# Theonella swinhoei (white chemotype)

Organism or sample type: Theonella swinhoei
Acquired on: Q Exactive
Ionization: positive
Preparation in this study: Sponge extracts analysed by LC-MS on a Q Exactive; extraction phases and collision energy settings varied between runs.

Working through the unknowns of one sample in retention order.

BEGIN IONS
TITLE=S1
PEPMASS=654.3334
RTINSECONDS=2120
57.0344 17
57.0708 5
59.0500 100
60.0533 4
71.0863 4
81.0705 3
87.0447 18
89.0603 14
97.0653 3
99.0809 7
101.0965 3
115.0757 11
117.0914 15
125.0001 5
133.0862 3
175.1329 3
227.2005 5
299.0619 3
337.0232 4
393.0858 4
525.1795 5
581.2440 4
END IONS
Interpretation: Fragments with one fitting formula: 117.0914 C6H13O2+, 115.0757 C6H11O2+, 99.0809 C6H11O+, 89.0603 C4H9O2+, 87.0447 C4H7O2+, 59.0500 C3H7O+, 57.0344 C3H5O+.

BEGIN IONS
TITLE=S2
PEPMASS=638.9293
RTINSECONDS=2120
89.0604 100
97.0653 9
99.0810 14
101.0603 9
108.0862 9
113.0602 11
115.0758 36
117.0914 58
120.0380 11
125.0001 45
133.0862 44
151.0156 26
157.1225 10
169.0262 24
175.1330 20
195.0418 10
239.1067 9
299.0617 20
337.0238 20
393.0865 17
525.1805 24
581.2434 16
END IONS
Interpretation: Fragments with one fitting formula: 117.0914 C6H13O2+, 115.0758 C6H11O2+, 113.0602 C6H9O2+, 101.0603 C5H9O2+, 99.0810 C6H11O+, 97.0653 C6H9O+, 89.0604 C4H9O2+. Commonly read as 89.0604 (polyethylene glycol unit), though other structures fit.

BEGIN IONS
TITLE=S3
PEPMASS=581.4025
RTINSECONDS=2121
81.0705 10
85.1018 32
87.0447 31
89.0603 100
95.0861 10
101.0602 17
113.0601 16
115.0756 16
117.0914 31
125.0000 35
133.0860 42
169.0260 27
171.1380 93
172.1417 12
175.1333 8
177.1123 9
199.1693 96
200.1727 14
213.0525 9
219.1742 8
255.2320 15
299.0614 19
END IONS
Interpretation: Fragments with one fitting formula: 117.0914 C6H13O2+, 115.0756 C6H11O2+, 113.0601 C6H9O2+, 101.0602 C5H9O2+, 95.0861 C7H11+, 89.0603 C4H9O2+, 87.0447 C4H7O2+, 85.1018 C6H13+, 81.0705 C6H9+. Commonly read as 89.0603 (polyethylene glycol unit), though other structures fit.

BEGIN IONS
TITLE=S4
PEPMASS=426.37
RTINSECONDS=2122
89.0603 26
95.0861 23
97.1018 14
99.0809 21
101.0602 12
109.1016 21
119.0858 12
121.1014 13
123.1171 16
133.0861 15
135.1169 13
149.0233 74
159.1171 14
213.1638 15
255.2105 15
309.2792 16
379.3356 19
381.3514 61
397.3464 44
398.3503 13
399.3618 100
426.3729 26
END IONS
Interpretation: Fragments with one fitting formula: 159.1171 C12H15+, 123.1171 C9H15+, 121.1014 C9H13+, 119.0858 C9H11+, 109.1016 C8H13+, 101.0602 C5H9O2+, 99.0809 C6H11O+, 97.1018 C7H13+, 95.0861 C7H11+, 89.0603 C4H9O2+. Commonly read as 89.0603 (polyethylene glycol unit), though other structures fit.

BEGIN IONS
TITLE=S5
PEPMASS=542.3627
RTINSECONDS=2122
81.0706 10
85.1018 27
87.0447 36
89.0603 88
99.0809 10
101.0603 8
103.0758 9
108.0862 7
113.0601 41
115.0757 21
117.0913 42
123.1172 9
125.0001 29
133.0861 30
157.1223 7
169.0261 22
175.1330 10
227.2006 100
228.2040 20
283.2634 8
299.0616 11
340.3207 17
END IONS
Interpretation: Fragments with one fitting formula: 123.1172 C9H15+, 117.0913 C6H13O2+, 115.0757 C6H11O2+, 113.0601 C6H9O2+, 103.0758 C5H11O2+, 101.0603 C5H9O2+, 99.0809 C6H11O+, 89.0603 C4H9O2+, 87.0447 C4H7O2+, 85.1018 C6H13+, 81.0706 C6H9+. Commonly read as 89.0603 (polyethylene glycol unit), though other structures fit.

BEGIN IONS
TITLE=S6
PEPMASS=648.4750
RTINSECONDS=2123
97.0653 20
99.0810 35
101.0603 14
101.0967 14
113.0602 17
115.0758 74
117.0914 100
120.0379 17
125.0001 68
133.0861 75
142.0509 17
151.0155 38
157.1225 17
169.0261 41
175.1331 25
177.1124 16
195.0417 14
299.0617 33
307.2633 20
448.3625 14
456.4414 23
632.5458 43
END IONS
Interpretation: Fragments with one fitting formula: 142.0509 C6H8NO3+, 117.0914 C6H13O2+, 115.0758 C6H11O2+, 113.0602 C6H9O2+, 101.0967 C6H13O+, 101.0603 C5H9O2+, 99.0810 C6H11O+, 97.0653 C6H9O+.

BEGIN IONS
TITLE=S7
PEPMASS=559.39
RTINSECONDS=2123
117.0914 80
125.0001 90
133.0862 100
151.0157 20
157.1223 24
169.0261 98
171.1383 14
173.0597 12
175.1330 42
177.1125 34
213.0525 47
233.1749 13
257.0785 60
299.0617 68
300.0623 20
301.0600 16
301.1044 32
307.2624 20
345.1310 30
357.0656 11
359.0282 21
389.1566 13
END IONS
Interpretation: Fragments with one fitting formula: 117.0914 C6H13O2+.

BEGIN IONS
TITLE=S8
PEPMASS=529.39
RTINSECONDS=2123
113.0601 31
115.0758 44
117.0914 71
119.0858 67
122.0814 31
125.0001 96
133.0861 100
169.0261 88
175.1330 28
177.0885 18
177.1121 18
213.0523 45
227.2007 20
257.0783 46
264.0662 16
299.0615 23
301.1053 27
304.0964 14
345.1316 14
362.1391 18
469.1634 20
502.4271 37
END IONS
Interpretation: Fragments with one fitting formula: 122.0814 C4H12NO3+, 119.0858 C9H11+, 117.0914 C6H13O2+, 115.0758 C6H11O2+, 113.0601 C6H9O2+.

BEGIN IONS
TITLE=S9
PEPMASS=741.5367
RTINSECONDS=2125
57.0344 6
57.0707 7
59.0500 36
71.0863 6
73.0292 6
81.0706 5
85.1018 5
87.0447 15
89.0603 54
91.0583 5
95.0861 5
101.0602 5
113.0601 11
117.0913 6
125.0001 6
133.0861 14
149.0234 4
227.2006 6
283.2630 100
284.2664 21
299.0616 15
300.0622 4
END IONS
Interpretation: Fragments with one fitting formula: 117.0913 C6H13O2+, 113.0601 C6H9O2+, 101.0602 C5H9O2+, 89.0603 C4H9O2+, 87.0447 C4H7O2+, 81.0706 C6H9+, 73.0292 C3H5O2+, 71.0863 C5H11+, 59.0500 C3H7O+, 57.0707 C4H9+, 57.0344 C3H5O+. Commonly read as 89.0603 (polyethylene glycol unit), though other structures fit.

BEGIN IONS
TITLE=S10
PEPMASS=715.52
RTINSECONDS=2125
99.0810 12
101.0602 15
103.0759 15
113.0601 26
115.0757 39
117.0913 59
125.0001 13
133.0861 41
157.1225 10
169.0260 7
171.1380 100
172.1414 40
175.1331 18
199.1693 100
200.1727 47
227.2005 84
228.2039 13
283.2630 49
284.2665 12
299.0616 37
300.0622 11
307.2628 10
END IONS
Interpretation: Fragments with one fitting formula: 117.0913 C6H13O2+, 115.0757 C6H11O2+, 113.0601 C6H9O2+, 103.0759 C5H11O2+, 101.0602 C5H9O2+, 99.0810 C6H11O+.

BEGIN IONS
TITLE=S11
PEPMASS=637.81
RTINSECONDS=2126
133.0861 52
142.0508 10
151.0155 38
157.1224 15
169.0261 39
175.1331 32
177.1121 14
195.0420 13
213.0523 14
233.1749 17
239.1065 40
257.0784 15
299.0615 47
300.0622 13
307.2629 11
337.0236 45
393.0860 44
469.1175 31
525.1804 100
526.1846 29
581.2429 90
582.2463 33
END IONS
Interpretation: Fragments with one fitting formula: 142.0508 C6H8NO3+.

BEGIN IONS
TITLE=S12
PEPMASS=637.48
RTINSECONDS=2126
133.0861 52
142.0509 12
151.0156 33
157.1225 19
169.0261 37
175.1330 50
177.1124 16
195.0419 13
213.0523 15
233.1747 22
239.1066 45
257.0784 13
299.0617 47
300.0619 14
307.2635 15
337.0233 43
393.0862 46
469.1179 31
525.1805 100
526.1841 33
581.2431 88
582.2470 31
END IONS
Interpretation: Fragments with one fitting formula: 142.0509 C6H8NO3+.

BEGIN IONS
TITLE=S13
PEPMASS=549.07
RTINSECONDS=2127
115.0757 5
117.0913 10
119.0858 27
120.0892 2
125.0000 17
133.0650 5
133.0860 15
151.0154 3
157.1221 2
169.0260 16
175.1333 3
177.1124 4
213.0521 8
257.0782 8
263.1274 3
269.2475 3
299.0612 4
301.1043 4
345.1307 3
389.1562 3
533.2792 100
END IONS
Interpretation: Fragments with one fitting formula: 119.0858 C9H11+, 117.0913 C6H13O2+, 115.0757 C6H11O2+.

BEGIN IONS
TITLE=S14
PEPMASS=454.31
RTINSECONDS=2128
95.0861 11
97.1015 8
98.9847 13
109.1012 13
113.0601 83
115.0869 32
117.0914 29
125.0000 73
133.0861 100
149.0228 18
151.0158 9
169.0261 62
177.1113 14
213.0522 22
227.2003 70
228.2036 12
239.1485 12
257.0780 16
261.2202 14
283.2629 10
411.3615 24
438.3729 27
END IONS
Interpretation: Fragments with one fitting formula: 117.0914 C6H13O2+, 115.0869 C5H11N2O+, 113.0601 C6H9O2+, 109.1012 C8H13+, 97.1015 C7H13+, 95.0861 C7H11+.

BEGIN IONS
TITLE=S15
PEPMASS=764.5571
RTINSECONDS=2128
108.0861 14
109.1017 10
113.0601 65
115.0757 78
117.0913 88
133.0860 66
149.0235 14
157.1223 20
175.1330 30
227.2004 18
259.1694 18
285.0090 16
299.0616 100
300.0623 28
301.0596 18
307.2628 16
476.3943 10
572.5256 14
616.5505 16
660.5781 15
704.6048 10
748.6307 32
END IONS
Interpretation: Fragments with one fitting formula: 117.0913 C6H13O2+, 115.0757 C6H11O2+, 113.0601 C6H9O2+, 109.1017 C8H13+.
